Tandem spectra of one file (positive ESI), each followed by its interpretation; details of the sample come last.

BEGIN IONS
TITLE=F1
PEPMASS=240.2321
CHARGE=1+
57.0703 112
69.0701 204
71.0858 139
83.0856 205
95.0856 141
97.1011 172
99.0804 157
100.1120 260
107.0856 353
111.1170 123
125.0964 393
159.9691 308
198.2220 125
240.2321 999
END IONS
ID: C15H30NO+; most likely C15H29NO as [M+H]+. No structure assigned. tR 4.2 min.
Peak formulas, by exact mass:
  57.0703 = C4H9+
  69.0701 = C5H9+
  71.0858 = C5H11+
  83.0856 = C6H11+
  95.0856 = C7H11+
  97.1011 = C7H13+
  99.0804 = C6H11O+
  100.1120 = C6H14N+
  107.0856 = C8H11+
  111.1170 = C8H15+
  125.0964 = C8H13O+
  198.2220 = C13H28N+
  240.2321 = C15H30NO+ (precursor)

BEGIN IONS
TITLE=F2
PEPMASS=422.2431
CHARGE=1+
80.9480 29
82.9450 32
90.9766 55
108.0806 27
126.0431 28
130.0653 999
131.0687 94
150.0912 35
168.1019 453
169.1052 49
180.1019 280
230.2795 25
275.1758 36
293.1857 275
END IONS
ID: C25H32N3O3+; most likely C25H31N3O3 as [M+H]+. No structure assigned. tR 4.2 min.
Peak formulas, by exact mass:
  130.0653 = C9H8N+
  168.1019 = C9H14NO2+
  180.1019 = C10H14NO2+
  293.1857 = C16H25N2O3+

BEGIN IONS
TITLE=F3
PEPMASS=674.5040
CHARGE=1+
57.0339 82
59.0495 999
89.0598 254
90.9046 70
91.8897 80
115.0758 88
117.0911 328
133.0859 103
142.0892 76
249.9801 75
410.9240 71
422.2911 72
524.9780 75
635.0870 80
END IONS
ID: [M+NH4]+ of C33H68O12, probably PPG (11), CC(O)COC(C)COC(C)COC(C)COC(C)COC(C)COC(C)COC(C)COC(C)COC(C)COC(C)CO. Class: Organooxygen compounds. tR 4.8 min.
Peak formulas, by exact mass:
  57.0339 = C3H5O+
  59.0495 = C3H7O+
  89.0598 = C4H9O2+ (piece *COC(C)CO)
  115.0758 = C6H11O2+
  117.0911 = C6H13O2+
  133.0859 = C6H13O3+
Possible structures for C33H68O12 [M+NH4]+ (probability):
  PPG (11), CC(O)COC(C)COC(C)COC(C)COC(C)COC(C)COC(C)COC(C)COC(C)COC(C)COC(C)CO 0.84
  none of these 0.16

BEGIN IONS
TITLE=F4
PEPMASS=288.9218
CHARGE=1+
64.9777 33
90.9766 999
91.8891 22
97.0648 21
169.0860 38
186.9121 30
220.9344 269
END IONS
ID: Reads as inorganic or metal-containing ion. tR 5.1 min.

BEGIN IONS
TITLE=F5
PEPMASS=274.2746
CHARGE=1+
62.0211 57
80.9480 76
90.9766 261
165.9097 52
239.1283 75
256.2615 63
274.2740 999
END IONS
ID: Tentative composition C16H36NO2+. This scan alone may not settle the call. tR 5.6 min.

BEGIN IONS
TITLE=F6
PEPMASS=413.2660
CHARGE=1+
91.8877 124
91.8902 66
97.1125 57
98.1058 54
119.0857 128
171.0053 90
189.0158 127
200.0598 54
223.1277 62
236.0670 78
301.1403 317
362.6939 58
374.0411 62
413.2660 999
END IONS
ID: Tentatively Diisooctyl phthalate, CC(C)CCCCCOC(=O)c1ccccc1C(=O)OCCCCCC(C)C or a related isomer (C24H38O4, [M+Na]+). Class: Benzene and substituted derivatives. tR 7.5 min.
Peak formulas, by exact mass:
  119.0857 = C9H11+
  189.0158 = C8H6NaO4+
  301.1403 = C16H22NaO4+
  413.2660 = C24H38NaO4+ (precursor)
Possible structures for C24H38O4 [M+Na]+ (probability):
  Dioctyl Phthalate, CCCCCCCCOC(=O)c1ccccc1C(=O)OCCCCCCCC 0.30
  Diisooctyl phthalate, CC(C)CCCCCOC(=O)c1ccccc1C(=O)OCCCCCC(C)C 0.16
  CCCCCCC(C)OC(=O)c1ccccc1C(=O)OC(C)CCCCCC 0.05
  none of these 0.49

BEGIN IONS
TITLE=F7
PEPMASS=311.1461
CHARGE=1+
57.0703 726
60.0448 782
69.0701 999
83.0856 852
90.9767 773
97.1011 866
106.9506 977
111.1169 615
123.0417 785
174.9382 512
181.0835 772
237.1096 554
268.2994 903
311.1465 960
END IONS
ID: Tentative composition C14H24NaO6+. The call may need more than this one scan. tR 8.2 min.
Peak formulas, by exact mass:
  57.0703 = C4H9+
  69.0701 = C5H9+
  83.0856 = C6H11+
  97.1011 = C7H13+
  111.1169 = C8H15+
  123.0417 = C5H8NaO2+
  181.0835 = C8H14NaO3+
  237.1096 = C11H18NaO4+
  311.1465 = C14H24NaO6+ (precursor)

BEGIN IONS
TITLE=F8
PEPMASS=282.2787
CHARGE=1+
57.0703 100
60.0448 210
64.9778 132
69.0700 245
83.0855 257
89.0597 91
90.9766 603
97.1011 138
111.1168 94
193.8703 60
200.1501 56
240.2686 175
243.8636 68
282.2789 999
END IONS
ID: Composition C18H36NO+; not identified further. This scan alone may not settle the call. tR 8.3 min.
Peak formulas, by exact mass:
  57.0703 = C4H9+
  60.0448 = C2H6NO+
  69.0700 = C5H9+
  83.0855 = C6H11+
  97.1011 = C7H13+
  111.1168 = C8H15+
  240.2686 = C16H34N+
  282.2789 = C18H36NO+ (precursor)
Possible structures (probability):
  CCCCCCC=CCCCCCCCCNC(C)=O as [M+H]+ (in silico) 0.12
  N-[(2S,3R)-3-hydroxyhexadecan-2-yl]acetamide, CCCCCCCCCCCCCC(O)C(C)NC(C)=O as [M+H-H2O]+ 0.07
  none of these 0.81

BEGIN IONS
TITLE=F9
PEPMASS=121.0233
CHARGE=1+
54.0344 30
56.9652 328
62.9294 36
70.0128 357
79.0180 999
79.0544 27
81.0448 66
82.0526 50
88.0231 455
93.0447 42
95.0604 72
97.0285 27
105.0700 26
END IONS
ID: No confident match or formula. tR 8.3 min.

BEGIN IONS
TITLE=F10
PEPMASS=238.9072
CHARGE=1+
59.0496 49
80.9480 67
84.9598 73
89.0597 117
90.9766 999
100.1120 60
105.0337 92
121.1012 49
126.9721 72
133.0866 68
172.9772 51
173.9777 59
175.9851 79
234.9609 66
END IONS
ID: Reads as inorganic or metal-containing ion. tR 8.4 min.

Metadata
Sample origin: Homo sapiens
Acquired on: Q Exactive
Study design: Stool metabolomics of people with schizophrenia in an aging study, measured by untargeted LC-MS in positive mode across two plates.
Material: stool
Clinical group: schizophrenia
Method: positive mode, Q Exactive
Study: Schizophrenia and aging study
